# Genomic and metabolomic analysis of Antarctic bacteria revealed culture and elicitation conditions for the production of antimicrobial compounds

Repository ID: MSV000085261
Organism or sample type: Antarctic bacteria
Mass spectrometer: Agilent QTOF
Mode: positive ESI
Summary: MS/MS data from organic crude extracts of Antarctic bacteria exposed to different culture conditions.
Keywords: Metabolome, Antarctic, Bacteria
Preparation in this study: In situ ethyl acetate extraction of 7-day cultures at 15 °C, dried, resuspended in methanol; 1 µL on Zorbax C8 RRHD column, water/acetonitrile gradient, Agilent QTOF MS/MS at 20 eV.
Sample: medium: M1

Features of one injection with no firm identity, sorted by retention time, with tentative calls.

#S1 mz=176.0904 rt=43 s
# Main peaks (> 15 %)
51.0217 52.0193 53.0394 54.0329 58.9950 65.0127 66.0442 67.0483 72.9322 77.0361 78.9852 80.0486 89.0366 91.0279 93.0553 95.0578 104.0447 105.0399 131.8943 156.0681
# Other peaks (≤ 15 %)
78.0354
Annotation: Ion formula probably C7H14NO4+. This scan alone may not settle the call. Some main peaks are unassigned, so the spectrum may be mixed.

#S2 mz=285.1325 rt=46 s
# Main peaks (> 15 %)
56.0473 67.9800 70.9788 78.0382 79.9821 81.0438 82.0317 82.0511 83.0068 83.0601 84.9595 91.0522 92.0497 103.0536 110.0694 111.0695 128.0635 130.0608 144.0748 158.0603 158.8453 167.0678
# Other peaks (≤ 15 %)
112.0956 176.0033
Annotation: Ion formula probably C15H17N4O2+. Estimated probability 0.53.
Peak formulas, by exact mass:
158.0603: C10H8NO+
144.0748: C5H10N3O2+
130.0608: C4H8N3O2+
110.0694: C5H8N3+
103.0536: C8H7+
92.0497: C6H6N+
83.0601: C4H7N2+
81.0438: C4H5N2+
Candidates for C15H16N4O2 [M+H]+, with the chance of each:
CYCLO(-HIS-PHE), O=C1NC(Cc2cnc[nH]2)C(=O)NC1Cc1ccccc1 (0.46)
something else (0.54)

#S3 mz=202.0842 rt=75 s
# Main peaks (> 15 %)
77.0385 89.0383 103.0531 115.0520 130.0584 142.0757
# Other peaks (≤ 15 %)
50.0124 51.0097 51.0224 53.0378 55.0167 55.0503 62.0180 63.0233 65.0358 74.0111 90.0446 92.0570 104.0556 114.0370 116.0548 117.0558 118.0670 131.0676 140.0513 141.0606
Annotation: Low-mass fragments fit 77.0385 C6H5+, 63.0233 C5H3+, 55.0167 C3H3O+.

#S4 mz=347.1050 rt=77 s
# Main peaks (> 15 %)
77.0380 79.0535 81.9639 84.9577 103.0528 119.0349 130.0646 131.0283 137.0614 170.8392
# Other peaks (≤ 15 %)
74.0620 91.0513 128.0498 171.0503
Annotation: Tentative formulas, best first: C17H19N2O4S+ (77% of fragment height). Top candidate: [M+H]+ of C17H18N2O4S. Assuming C17H19N2O4S+: fragments: 137.0614 C5H13O2S+, 131.0283 C4H7N2OS+, 130.0646 C9H8N+, 128.0498 C9H6N+, 119.0349 C4H7O4+, 103.0528 C8H7+, 91.0513 C2H7N2O2+, 79.0535 C6H7+, 77.0380 C6H5+.

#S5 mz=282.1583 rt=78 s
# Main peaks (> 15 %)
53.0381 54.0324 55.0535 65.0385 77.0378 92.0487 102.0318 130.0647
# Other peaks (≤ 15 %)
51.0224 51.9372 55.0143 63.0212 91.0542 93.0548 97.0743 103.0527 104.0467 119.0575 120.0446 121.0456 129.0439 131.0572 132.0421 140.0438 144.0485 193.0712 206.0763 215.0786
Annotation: Ion C17H20N3O+, likely [M+H]+ of C17H19N3O; structure open. Estimated probability 0.87.
Peak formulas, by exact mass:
130.0647: C9H8N+
129.0439: C8H5N2+
120.0446: C7H6NO+
103.0527: C8H7+
97.0743: C5H9N2+
92.0487: C6H6N+
91.0542: C7H7+
77.0378: C6H5+
65.0385: C5H5+
63.0212: C5H3+
55.0535: C4H7+
54.0324: C3H4N+
53.0381: C4H5+
51.0224: C4H3+

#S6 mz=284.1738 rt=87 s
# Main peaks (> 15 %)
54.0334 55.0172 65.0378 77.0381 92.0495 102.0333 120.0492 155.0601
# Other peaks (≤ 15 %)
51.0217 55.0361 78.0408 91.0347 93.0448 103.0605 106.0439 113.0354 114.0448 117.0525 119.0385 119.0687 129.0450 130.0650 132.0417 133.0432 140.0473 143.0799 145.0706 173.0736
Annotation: Low-mass fragments fit 130.0650 C9H8N+, 119.0687 C5H11O3+, 92.0495 C6H6N+, 55.0172 C3H3O+, 54.0334 C3H4N+.

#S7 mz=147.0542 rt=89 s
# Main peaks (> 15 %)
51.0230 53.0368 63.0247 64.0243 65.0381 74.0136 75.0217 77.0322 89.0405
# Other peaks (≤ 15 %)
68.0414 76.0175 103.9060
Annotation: Ion C8H7N2O+, likely [M+H]+ of C8H6N2O; structure open. Estimated probability 0.81.
Peak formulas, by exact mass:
65.0381: C5H5+ (C3H2N2O lost)
53.0368: C4H5+ (C4H2N2O lost)
51.0230: C4H3+ (C4H4N2O lost)
Candidates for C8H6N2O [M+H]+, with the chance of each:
(NE)-N-[isocyano(phenyl)methylidene]hydroxylamine, [C-]#[N+]C(=NO)c1ccccc1 (0.05)
cyclopenta[c]pyran-1-yldiazene, N=Nc1occc2cccc1-2 (0.04)
2-phenyl-1,3,4-oxadiazole, c1ccc(-c2nnco2)cc1 (0.03)
something else (0.88)

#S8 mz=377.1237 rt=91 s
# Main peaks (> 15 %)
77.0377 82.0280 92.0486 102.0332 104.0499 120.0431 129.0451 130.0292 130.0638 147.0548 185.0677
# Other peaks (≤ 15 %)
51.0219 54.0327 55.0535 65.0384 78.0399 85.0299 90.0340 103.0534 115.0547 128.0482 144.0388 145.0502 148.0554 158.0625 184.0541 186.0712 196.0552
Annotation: Low-mass fragments fit 104.0499 C7H6N+, 90.0340 C6H4N+, 54.0327 C3H4N+.

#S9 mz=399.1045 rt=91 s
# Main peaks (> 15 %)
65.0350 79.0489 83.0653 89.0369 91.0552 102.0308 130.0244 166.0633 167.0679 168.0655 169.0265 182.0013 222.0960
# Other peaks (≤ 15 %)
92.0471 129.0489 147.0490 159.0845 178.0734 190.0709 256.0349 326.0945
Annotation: No annotation.

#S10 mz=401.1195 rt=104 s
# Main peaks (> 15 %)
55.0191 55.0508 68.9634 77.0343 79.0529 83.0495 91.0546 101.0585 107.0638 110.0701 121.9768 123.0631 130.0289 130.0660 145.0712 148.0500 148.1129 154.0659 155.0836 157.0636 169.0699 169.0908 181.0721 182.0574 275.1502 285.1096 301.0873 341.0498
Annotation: Low-mass fragments fit 91.0546 C7H7+, 55.0191 C3H3O+. Possible markers: 91.0546 (benzyl or tropylium).

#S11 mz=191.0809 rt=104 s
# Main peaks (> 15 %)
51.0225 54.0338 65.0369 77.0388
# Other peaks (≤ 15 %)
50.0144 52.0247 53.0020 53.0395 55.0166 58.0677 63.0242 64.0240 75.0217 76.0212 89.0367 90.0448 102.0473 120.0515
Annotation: Ion C10H11N2O2+, likely [M+H]+ of C10H10N2O2; structure open. Estimated probability 0.89.
Peak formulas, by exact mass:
89.0367: C7H5+
77.0388: C6H5+
65.0369: C5H5+
63.0242: C5H3+
55.0166: C3H3O+
54.0338: C3H4N+
53.0395: C4H5+
53.0020: C3HO+
51.0225: C4H3+

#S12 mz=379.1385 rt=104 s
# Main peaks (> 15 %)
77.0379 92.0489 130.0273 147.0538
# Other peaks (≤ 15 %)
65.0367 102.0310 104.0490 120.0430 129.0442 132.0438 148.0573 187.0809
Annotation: Ion formula probably C20H19N4O4+. Estimated probability 0.61.
Peak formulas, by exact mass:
147.0538: C8H7N2O+
132.0438: C8H6NO+
129.0442: C8H5N2+
120.0430: C7H6NO+
104.0490: C7H6N+
92.0489: C6H6N+
77.0379: C6H5+

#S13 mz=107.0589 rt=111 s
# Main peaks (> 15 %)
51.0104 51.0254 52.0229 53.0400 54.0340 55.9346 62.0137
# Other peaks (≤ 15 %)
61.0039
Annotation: Ion formula probably C6H7N2+. Possibly formed in the source. Estimated probability 0.60.
Peak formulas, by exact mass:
54.0340: C3H4N+ (C3H3N lost)
53.0400: C4H5+ (C2H2N2 lost)

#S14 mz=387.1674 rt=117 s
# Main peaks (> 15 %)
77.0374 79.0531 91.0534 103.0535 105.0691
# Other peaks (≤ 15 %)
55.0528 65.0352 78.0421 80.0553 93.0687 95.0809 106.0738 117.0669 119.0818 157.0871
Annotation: Tentative formulas, best first: C24H23N2O3+ (91% of fragment height). Low-mass fragments fit 55.0528 C4H7+.

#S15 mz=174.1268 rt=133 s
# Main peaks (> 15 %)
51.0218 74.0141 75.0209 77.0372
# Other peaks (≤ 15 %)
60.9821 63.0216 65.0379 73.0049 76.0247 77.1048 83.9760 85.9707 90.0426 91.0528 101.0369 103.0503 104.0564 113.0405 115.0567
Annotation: The ion is C12H16N+. Likely class: Quinolines and derivatives. This scan alone may not settle the call. Estimated probability 0.98.
Peak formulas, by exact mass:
91.0528: C7H7+ (C5H9N lost)
77.0372: C6H5+ (C6H11N lost)
65.0379: C5H5+
63.0216: C5H3+
51.0218: C4H3+
